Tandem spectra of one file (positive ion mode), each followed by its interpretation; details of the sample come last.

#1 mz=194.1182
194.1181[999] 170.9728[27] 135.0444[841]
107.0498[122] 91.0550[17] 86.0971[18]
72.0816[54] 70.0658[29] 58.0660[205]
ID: Likely formula C11H16NO2 ([M]+, ion C11H16NO2+). Observed at 128 s.
Annotated peaks: 194.1181: C11H16NO2+ precursor | 135.0444: C8H7O2+ loss of C3H9N | 107.0498: C7H7O+ loss of C4H9NO | 72.0816: C4H10N+ | 58.0660: C3H8N+
Candidates for C11H16NO2 [M]+, with the chance of each: (4-carboxyphenyl)methyl-trimethylazanium, C[N+](C)(C)Cc1ccc(C(=O)O)cc1, p=0.57 | (3-carboxyphenyl)methyl-trimethylazanium, C[N+](C)(C)Cc1cccc(C(=O)O)c1, p=0.06 | something else, p=0.37

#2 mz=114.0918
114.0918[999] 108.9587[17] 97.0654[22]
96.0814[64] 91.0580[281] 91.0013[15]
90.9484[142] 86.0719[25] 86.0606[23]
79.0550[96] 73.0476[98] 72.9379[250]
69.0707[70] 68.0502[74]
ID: Ion formula C6H12NO+; adduct and structure open. A better scan would help confirm this. Observed at 129 s.

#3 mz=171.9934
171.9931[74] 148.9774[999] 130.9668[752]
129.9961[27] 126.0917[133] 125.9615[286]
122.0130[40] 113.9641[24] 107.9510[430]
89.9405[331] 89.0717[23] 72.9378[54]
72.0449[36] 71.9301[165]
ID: Reads as inorganic or metal-containing ion. Observed at 129 s.

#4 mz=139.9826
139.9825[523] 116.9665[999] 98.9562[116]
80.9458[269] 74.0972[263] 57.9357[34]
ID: Reads as inorganic or metal-containing ion. Observed at 129 s.

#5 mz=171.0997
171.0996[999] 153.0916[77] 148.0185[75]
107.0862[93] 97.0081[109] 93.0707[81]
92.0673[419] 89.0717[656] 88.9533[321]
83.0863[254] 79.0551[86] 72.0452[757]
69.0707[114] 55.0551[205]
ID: Tentative composition C7H16NaO3+. Another ion of the same compound would help confirm this. Observed at 129 s.

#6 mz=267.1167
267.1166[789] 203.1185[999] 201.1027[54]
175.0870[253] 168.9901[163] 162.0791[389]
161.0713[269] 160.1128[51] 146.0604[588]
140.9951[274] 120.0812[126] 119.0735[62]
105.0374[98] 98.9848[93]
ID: Tentative composition C13H19N2O2S+. A better scan would help confirm this. Observed at 133 s.
Annotated peaks: 267.1166: C13H19N2O2S+ precursor | 203.1185: C12H15N2O+ loss of CH4OS | 201.1027: C12H13N2O+ loss of CH6OS | 175.0870: C10H11N2O+ loss of C3H8OS | 162.0791: C9H10N2O+• | 161.0713: C9H9N2O+ | 160.1128: C11H14N+ | 146.0604: C9H8NO+ | 120.0812: C8H10N+ | 105.0374: C4H9OS+

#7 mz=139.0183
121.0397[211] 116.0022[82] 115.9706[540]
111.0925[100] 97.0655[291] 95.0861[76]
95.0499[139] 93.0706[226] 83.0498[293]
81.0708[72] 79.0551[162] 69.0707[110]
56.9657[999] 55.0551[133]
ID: Reads as calcium adduct ion (CaC4H7N2O+). A better scan would help confirm this. Observed at 133 s.

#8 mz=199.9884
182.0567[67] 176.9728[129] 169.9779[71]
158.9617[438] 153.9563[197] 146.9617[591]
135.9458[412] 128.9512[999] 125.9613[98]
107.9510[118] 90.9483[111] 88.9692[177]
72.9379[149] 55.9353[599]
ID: Reads as inorganic or metal-containing ion. Observed at 133 s.

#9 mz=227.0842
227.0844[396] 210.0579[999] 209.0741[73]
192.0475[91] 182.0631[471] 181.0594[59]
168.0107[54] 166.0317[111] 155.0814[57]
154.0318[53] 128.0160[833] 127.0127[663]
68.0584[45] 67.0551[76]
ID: Reads as iron adduct ion (FeC9H19N2O+). Observed at 134 s.

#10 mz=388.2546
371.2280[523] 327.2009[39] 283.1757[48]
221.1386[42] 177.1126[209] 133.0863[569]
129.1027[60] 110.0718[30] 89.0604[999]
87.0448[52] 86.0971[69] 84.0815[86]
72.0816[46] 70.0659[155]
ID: Likely Octaethylene glycol, OCCOCCOCCOCCOCCOCCOCCOCCO (C16H34O9, [M+NH4]+). Observed at 134 s.
Annotated peaks: 371.2280: C16H35O9+ loss of NH3 | 283.1757: C12H27O7+ (piece *OCCOCCOCCOCCOCCOCCO) | 177.1126: C8H17O4+ (piece *CCOCCOCCOCCO) | 133.0863: C6H13O3+ (piece *CCOCCOCCO) | 89.0604: C4H9O2+ (piece *CCOCCO) | 87.0448: C4H7O2+
Candidates for C16H34O9 [M+NH4]+, with the chance of each: Octaethylene glycol, OCCOCCOCCOCCOCCOCCOCCOCCO, p=0.89 | something else, p=0.11

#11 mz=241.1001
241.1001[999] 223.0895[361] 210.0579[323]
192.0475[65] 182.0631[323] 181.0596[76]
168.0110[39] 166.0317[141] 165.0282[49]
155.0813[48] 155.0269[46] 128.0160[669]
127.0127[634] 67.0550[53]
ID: Reads as iron adduct ion (FeC10H21N2O+). Observed at 135 s.

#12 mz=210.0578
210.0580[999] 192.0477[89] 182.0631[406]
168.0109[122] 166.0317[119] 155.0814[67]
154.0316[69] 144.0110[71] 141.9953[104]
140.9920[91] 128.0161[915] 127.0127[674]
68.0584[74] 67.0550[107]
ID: Reads as iron adduct ion (FeC9H16NO+). Observed at 135 s.

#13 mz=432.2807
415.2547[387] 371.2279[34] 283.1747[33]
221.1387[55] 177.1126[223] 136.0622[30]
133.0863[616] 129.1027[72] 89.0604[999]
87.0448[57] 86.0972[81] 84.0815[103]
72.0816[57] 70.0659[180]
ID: Likely Nonaethylene glycol, OCCOCCOCCOCCOCCOCCOCCOCCOCCO (C18H38O10, [M+NH4]+). Observed at 135 s.
Annotated peaks: 415.2547: C18H39O10+ loss of NH3 | 221.1387: C10H21O5+ (piece *CCOCCOCCOCCOCCO) | 177.1126: C8H17O4+ (piece *CCOCCOCCOCCO) | 133.0863: C6H13O3+ (piece *CCOCCOCCO) | 89.0604: C4H9O2+ (piece *CCOCCO) | 87.0448: C4H7O2+
Candidates for C18H38O10 [M+NH4]+, with the chance of each: Nonaethylene glycol, OCCOCCOCCOCCOCCOCCOCCOCCOCCO, p=0.86 | something else, p=0.14

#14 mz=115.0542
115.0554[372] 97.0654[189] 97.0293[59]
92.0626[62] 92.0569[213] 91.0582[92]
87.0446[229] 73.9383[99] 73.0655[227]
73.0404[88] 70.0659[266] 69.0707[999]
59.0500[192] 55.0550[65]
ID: No confident formula. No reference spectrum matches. Observed at 136 s.

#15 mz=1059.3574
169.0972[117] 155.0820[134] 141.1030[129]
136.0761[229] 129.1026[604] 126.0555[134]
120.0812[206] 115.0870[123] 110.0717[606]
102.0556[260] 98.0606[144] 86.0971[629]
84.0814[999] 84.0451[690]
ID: By mass alone: 141.1030 C7H13N2O+, 126.0555 C6H8NO2+, 120.0812 C8H10N+, 115.0870 C5H11N2O+, 110.0717 C5H8N3+, 102.0556 C4H8NO2+, 98.0606 C5H8NO+, 86.0971 C5H12N+, 84.0814 C5H10N+, 84.0451 C4H6NO+. No confident formula. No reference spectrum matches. Observed at 136 s.

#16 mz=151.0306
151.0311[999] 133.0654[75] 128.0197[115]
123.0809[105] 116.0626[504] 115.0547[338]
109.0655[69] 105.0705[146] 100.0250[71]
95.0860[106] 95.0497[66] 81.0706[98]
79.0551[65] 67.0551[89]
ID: Ion formula C9H8Cl+; adduct and structure open. A better scan would help confirm this. Observed at 136 s.
Annotated peaks: 151.0311: C9H8Cl+ precursor | 116.0626: C9H8+• | 115.0547: C9H7+ loss of HCl | 79.0551: C6H7+ loss of C3HCl | 67.0551: C5H7+ loss of C4HCl

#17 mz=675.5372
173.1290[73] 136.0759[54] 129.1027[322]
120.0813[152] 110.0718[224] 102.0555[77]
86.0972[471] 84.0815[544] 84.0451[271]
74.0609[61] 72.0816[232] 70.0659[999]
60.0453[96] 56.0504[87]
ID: By mass alone: 129.1027 C6H13N2O+, 120.0813 C8H10N+, 110.0718 C5H8N3+, 102.0555 C4H8NO2+, 86.0972 C5H12N+, 84.0815 C5H10N+, 84.0451 C4H6NO+, 74.0609 C3H8NO+, 72.0816 C4H10N+, 70.0659 C4H8N+, 60.0453 C2H6NO+, 56.0504 C3H6N+. No confident formula. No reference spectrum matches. Observed at 137 s.

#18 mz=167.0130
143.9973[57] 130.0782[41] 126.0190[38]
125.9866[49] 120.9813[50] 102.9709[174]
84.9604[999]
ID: Reads as inorganic or metal-containing ion. Observed at 137 s.

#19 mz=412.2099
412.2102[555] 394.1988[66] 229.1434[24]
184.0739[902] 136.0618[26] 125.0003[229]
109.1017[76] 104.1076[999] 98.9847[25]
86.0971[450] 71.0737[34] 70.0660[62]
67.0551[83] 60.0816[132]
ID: A weak lead: LPC 9:1;O, C17H34NO8P, [M+H]+. Observed at 138 s.
Annotated peaks: 412.2102: C17H35NO8P+ precursor | 184.0739: C5H15NO4P+ | 125.0003: C2H6O4P+ | 109.1017: C8H13+ | 104.1076: C5H14NO+ | 86.0971: C5H12N+ | 70.0660: C4H8N+ | 67.0551: C5H7+ | 60.0816: C3H10N+

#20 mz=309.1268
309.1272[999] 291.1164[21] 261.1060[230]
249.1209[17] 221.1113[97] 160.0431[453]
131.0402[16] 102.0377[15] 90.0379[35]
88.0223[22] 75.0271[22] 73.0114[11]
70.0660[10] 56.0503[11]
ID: Tentative composition C15H21N2O3S+. Observed at 138 s.
Annotated peaks: 309.1272: C15H21N2O3S+ precursor | 291.1164: C15H19N2O2S+ loss of H2O | 261.1060: C14H17N2OS+ loss of CH4O2 | 221.1113: C12H17N2S+ loss of C3H4O3 | 160.0431: C6H10NO2S+ | 90.0379: C3H8NS+ | 88.0223: C3H6NS+ | 75.0271: C3H7S+

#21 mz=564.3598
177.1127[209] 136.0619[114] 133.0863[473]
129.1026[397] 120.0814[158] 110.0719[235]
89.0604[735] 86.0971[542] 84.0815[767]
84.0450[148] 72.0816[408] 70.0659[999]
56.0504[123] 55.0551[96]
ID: Ion formula C24H54NO13+; adduct and structure open. A better scan would help confirm this. Observed at 139 s.
Annotated peaks: 177.1127: C8H17O4+ | 133.0863: C6H13O3+ | 89.0604: C4H9O2+ | 55.0551: C4H7+

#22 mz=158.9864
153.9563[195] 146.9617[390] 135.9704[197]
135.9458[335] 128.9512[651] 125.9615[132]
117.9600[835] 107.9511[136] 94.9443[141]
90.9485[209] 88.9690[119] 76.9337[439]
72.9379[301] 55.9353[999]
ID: Reads as inorganic or metal-containing ion. Observed at 140 s.

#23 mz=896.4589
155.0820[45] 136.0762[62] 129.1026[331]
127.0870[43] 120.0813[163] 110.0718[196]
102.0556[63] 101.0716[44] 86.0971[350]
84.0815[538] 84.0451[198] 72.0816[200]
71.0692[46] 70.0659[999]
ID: By mass alone: 136.0762 C8H10NO+, 120.0813 C8H10N+, 110.0718 C5H8N3+, 102.0556 C4H8NO2+, 86.0971 C5H12N+, 84.0815 C5H10N+, 84.0451 C4H6NO+, 72.0816 C4H10N+, 70.0659 C4H8N+. No confident formula. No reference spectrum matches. Observed at 141 s.

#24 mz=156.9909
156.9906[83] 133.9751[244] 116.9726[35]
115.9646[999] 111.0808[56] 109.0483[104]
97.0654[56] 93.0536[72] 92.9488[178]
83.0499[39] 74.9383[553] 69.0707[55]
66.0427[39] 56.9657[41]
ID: Reads as inorganic or metal-containing ion. Observed at 142 s.

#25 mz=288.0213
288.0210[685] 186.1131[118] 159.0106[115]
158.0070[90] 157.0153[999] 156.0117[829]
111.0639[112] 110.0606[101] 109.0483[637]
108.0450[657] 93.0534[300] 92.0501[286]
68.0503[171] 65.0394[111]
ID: Ion formula C10H11ClN3O3S+; adduct and structure open. Observed at 142 s.
Annotated peaks: 288.0210: C10H11ClN3O3S+ precursor | 159.0106: C4H5N3O2S+• | 156.0117: C6H6NO2S+ | 110.0606: C6H8NO+ | 108.0450: C6H6NO+ | 92.0501: C6H6N+ | 68.0503: C4H6N+ | 65.0394: C5H5+

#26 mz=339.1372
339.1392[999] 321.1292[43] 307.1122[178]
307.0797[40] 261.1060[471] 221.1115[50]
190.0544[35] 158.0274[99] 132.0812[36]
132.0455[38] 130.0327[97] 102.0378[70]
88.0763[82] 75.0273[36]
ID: Mass differences fit CH4O to 307.1122. Candidate ion formulas, none certain: C16H23N2O4S+ 0.78. The first would be C16H22N2O4S as [M+H]+. Assuming C16H23N2O4S+: main product ions: 321.1292 C16H21N2O3S+, 307.1122 C15H19N2O3S+, 261.1060 C14H17N2OS+, 221.1115 C12H17N2S+, 190.0544 C7H12NO3S+, 158.0274 C6H8NO2S+, 132.0812 C9H10N+, 132.0455 C8H6NO+, 130.0327 C5H8NOS+, 102.0378 C4H8NS+, 88.0763 C4H10NO+, 75.0273 C3H7S+. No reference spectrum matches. Observed at 143 s.

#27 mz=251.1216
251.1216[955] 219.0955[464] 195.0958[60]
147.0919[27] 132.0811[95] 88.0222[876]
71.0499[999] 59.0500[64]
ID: Candidate ion formulas, none certain: C13H19N2OS+ 0.63. The first would be C13H18N2OS as [M+H]+. Assuming C13H19N2OS+: main product ions: 219.0955 C12H15N2S+, 195.0958 C10H15N2S+, 132.0811 C9H10N+, 88.0222 C3H6NS+, 71.0499 C4H7O+, 59.0500 C3H7O+. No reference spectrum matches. Observed at 143 s.

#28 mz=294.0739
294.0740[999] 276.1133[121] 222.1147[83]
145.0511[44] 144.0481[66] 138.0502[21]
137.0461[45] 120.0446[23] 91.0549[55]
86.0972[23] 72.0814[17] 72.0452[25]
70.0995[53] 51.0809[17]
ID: By mass alone: 91.0549 C7H7+, 86.0972 C5H12N+, 72.0814 C4H10N+, 72.0452 C3H6NO+. No confident formula. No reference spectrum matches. Observed at 145 s.

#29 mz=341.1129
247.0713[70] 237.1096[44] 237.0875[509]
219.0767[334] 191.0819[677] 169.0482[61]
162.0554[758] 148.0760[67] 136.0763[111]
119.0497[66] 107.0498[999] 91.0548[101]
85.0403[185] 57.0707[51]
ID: By mass alone: 136.0763 C8H10NO+, 107.0498 C7H7O+, 91.0548 C7H7+, 85.0403 C3H5N2O+, 57.0707 C4H9+. No confident formula. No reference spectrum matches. Observed at 146 s.

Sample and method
Sample origin: Mus musculus
MS platform: Q Exactive Plus
Latitude and longitude as deposited: 35.19 N, 97.44 W
Method: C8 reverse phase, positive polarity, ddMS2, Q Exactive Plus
Treatment: influenza A virus infection
Extract: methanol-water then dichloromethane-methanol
Health: influenza
Material: lung tissue
Data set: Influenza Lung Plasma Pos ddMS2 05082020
